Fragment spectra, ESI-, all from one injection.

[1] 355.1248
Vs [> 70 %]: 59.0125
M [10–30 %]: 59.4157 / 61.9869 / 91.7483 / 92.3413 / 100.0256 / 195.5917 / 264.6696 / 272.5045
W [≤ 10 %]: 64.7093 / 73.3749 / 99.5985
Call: Ion formula probably C13H23O11-. Much of the strong signal is not assigned to this ion. Elutes at 2.4 min. CE 60.

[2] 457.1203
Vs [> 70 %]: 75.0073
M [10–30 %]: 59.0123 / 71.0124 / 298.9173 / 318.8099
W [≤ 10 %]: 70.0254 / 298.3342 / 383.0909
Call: Tentative formulas, best first: C23H23Cl2N4O2- 0.14. Elutes at 2.3 min. CE 60.

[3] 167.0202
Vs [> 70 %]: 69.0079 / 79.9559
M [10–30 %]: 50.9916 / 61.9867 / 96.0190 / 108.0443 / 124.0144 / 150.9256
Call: Ion formula probably C5H3N4O3-. Much of the strong signal is not assigned to this ion. Elutes at 2.4 min. CE 60.

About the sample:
Organism or sample type: Rattus norvegicus
MS platform: Thermo Q Exactive Orbitrap
Material: feces
Time: 2 weeks
Health: CCl4-induced liver fibrosis
Treatment: normal saline (CCl4 model control)
Sample: sample source: normal saline
Data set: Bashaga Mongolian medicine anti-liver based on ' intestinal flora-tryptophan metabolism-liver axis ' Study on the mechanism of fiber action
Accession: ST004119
